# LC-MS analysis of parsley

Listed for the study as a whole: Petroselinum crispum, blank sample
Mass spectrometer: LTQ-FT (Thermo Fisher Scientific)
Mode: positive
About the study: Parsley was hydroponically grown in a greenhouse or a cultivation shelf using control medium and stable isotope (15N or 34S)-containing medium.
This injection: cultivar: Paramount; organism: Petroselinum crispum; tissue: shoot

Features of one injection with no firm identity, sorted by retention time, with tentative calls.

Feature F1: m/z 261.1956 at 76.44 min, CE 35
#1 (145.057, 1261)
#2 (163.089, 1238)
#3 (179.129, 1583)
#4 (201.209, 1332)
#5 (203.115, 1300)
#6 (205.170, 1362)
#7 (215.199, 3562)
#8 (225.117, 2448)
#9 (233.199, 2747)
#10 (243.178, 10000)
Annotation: Best ion formula, uncertain: C16H25N2O+. This ion alone may not settle the call. Much of the strong signal is not assigned to this ion. The spectrum may be mixed.

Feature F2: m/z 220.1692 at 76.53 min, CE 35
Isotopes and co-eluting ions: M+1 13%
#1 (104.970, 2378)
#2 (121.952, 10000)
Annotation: The ion is C14H22NO+. This scan alone may not settle the call. Much of the strong signal is not assigned to this ion.

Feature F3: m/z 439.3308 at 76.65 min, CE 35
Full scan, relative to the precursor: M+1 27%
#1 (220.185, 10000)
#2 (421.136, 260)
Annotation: Best ion formula, uncertain: C28H43N2O2+. This ion alone may not settle the call. Much of the strong signal is not assigned to this ion.

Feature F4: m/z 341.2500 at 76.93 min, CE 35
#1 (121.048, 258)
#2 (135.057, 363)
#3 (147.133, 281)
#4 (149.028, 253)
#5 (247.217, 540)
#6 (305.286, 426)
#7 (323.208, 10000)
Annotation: Best ion formula, uncertain: C20H37O2S+. This scan alone may not settle the call. Much of the strong signal is not assigned to this ion.

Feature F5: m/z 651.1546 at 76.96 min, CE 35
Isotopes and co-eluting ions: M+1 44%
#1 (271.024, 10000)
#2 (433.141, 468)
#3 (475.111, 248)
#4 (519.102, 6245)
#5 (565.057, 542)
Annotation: The ion is C29H31O17+. This scan alone may not settle the call. (p = 0.98)

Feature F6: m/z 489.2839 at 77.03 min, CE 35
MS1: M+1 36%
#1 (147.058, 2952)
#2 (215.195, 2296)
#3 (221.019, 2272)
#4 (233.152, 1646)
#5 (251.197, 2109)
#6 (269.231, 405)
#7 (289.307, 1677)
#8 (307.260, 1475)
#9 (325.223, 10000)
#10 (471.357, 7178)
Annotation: Best ion formula, uncertain: C28H41O7+. This scan alone may not settle the call. Much of the strong signal is not assigned to this ion.

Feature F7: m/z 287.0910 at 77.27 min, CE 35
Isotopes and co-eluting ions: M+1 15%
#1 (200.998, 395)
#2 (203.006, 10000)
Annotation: The ion is C16H15O5+. This scan alone may not settle the call. Much of the strong signal is not assigned to this ion.

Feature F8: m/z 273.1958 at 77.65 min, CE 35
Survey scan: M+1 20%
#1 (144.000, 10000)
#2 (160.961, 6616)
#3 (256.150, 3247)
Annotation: The ion is C17H25N2O+. This scan alone may not settle the call. Much of the strong signal is not assigned to this ion.

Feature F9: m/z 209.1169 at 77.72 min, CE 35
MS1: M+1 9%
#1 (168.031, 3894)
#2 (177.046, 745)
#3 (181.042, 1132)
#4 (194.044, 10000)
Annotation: The ion is C12H17O3+. This scan alone may not settle the call. Much of the strong signal is not assigned to this ion.

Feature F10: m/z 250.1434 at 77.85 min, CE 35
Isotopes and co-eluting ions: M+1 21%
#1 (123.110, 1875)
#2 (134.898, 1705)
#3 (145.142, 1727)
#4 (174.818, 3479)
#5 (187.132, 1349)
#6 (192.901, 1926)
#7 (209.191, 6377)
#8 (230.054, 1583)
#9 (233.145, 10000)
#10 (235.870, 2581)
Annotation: Best ion formula, uncertain: C14H20NO3+. This ion alone may not settle the call. Much of the strong signal is not assigned to this ion.

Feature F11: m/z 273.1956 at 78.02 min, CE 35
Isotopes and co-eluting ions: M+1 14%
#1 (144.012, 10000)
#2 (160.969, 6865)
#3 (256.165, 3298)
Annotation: The ion is C17H25N2O+. This scan alone may not settle the call. Much of the strong signal is not assigned to this ion.

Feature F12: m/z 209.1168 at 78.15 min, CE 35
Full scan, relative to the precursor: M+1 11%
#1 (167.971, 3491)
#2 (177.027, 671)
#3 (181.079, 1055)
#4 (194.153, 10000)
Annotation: The ion is C12H17O3+. This scan alone may not settle the call. Much of the strong signal is not assigned to this ion.

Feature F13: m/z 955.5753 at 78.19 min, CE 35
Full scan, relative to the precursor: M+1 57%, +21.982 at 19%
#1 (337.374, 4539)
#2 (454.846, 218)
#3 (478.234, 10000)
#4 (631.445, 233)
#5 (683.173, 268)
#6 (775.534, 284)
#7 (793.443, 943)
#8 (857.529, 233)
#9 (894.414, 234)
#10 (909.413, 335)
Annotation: Best ion formula, uncertain: C46H89N2O14P2+. This ion alone may not settle the call. (p = 0.60).
Peak assignments: 793.443 C39H71O12P2+ (C7H18N2O2 lost)

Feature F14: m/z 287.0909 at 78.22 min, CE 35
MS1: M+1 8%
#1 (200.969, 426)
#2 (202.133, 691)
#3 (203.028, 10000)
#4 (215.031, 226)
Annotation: The ion is C16H15O5+. This scan alone may not settle the call. Much of the strong signal is not assigned to this ion.

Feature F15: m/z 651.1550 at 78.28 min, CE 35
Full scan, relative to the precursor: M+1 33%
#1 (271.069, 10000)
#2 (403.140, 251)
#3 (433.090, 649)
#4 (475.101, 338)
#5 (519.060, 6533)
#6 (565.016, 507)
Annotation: The ion is C29H31O17+. This scan alone may not settle the call.

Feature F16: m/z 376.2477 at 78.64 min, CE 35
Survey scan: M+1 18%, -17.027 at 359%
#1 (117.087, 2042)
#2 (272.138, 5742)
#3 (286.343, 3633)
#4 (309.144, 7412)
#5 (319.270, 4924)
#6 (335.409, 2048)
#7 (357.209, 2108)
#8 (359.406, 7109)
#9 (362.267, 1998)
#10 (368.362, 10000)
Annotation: The ion is C22H34NO4+. This ion alone may not settle the call. Much of the strong signal is not assigned to this ion.

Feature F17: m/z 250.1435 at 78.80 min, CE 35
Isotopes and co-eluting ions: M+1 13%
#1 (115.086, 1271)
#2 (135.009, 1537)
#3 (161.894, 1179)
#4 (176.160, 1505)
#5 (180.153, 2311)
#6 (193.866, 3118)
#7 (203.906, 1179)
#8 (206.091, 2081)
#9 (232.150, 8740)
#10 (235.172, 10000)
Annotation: Best ion formula, uncertain: C14H20NO3+. This ion alone may not settle the call. Much of the strong signal is not assigned to this ion.

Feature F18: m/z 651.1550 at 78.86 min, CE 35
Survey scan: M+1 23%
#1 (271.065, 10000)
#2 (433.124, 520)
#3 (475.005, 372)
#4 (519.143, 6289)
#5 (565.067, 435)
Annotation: The ion is C29H31O17+. This scan alone may not settle the call. (p = 0.98).
Peak assignments: 271.065 C8H15O10+

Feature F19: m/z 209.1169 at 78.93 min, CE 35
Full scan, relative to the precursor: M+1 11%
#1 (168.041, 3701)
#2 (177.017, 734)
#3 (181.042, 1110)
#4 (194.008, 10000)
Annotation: Best ion formula, uncertain: C12H17O3+. Much of the strong signal is not assigned to this ion.

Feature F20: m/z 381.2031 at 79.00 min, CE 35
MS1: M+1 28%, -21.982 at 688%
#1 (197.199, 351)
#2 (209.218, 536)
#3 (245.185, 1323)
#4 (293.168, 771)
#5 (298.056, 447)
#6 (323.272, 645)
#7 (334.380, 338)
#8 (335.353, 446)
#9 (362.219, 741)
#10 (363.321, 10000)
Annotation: The ion is C22H30NaO4+. This ion alone may not settle the call. Much of the strong signal is not assigned to this ion.

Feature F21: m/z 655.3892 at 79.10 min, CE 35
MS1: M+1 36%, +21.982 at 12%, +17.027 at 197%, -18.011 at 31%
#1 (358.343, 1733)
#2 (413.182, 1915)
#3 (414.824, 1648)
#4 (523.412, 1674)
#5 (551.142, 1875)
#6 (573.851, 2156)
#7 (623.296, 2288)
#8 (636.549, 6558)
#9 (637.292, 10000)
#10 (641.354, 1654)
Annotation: Best ion formula, uncertain: C31H59O14+. This ion alone may not settle the call. Much of the strong signal is not assigned to this ion.

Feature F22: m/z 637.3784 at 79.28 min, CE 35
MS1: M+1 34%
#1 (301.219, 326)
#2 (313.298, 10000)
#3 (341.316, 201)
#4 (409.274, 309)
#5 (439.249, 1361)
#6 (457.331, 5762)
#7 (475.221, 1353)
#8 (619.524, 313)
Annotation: Best ion formula, uncertain: C31H57O13+. This scan alone may not settle the call. Much of the strong signal is not assigned to this ion.

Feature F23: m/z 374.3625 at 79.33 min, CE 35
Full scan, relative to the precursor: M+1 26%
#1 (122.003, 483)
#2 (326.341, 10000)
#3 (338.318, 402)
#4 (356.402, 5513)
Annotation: Best ion formula, uncertain: C22H48NO3+. (p = 0.65).
Peak assignments: 326.341 C21H44NO+ (CH4O2 lost)
Possible structures (probability): 0.16 10-hydroxydocosanoic acid, CCCCCCCCCCCCC(O)CCCCCCCCC(=O)O as [M+NH4]+; 0.04 hydroxy-bis(2-hydroxyethyl)-octadecylazanium, CCCCCCCCCCCCCCCCCC[N+](O)(CCO)CCO as [M]+; 0.03 Methyl 21-hydroxyheneicosanoate, COC(=O)CCCCCCCCCCCCCCCCCCCCO as [M+NH4]+; 0.77 something else

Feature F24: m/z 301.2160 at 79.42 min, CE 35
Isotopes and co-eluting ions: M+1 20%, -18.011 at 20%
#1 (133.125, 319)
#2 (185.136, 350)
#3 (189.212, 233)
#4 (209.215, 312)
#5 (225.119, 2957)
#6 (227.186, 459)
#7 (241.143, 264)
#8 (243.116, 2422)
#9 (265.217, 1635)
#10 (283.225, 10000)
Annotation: Best ion formula, uncertain: C20H29O2+. This scan alone may not settle the call. Much of the strong signal is not assigned to this ion.

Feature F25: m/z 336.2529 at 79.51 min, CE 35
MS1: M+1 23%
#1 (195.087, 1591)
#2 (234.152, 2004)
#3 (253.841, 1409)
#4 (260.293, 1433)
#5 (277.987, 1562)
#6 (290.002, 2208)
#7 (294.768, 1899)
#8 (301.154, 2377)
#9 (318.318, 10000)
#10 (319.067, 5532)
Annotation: Best ion formula, uncertain: C20H34NO3+. Much of the strong signal is not assigned to this ion.

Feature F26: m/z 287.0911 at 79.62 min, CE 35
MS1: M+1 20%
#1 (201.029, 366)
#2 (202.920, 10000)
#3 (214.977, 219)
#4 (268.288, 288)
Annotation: The ion is C16H15O5+. This scan alone may not settle the call. Much of the strong signal is not assigned to this ion.

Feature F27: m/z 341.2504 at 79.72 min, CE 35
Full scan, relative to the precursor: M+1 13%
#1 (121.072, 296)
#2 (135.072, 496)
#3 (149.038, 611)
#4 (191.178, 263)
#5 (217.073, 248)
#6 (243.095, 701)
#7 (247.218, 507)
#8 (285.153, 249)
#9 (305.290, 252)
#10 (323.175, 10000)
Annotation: Best ion formula, uncertain: C20H37O2S+. This scan alone may not settle the call. Much of the strong signal is not assigned to this ion.

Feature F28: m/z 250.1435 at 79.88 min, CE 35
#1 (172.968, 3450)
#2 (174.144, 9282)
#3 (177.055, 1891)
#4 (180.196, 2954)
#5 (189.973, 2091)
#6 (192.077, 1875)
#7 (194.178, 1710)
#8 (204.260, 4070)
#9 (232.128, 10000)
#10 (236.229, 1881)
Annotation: Best ion formula, uncertain: C14H20NO3+. Much of the strong signal is not assigned to this ion.

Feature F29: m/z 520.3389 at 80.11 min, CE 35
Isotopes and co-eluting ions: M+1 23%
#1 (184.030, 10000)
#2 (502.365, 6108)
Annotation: Best ion formula, uncertain: C26H51NO7P+. This scan alone may not settle the call.

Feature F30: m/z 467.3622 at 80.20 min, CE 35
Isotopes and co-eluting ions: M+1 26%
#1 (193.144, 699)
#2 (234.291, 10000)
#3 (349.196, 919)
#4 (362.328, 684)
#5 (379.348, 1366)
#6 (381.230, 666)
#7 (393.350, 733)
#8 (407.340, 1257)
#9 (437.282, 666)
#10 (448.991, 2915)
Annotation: Best ion formula, uncertain: C30H47N2O2+. This scan alone may not settle the call. Much of the strong signal is not assigned to this ion.

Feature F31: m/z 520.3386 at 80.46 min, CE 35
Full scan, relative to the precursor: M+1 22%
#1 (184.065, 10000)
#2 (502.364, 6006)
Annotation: The ion is C26H51NO7P+. Class: Glycerophospholipids. This scan alone may not settle the call. (p = 0.98)

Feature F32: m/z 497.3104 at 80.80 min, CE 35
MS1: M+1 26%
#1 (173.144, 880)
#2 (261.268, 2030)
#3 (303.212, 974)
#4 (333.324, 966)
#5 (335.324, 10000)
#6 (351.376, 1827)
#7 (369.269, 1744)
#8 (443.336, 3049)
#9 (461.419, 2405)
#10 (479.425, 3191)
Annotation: Best ion formula, uncertain: C27H45O8+. This scan alone may not settle the call. Much of the strong signal is not assigned to this ion.

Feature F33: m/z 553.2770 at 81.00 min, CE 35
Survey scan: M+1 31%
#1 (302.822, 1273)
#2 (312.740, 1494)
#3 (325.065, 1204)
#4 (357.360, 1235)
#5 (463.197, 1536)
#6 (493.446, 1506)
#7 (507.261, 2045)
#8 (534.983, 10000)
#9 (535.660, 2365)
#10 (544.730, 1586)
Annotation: Best ion formula, uncertain: C27H46KO9+. This ion alone may not settle the call. Much of the strong signal is not assigned to this ion.

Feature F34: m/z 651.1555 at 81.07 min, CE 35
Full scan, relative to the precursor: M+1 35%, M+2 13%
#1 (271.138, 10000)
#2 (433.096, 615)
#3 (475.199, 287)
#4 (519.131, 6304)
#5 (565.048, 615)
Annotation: The ion is C29H31O17+. This scan alone may not settle the call.
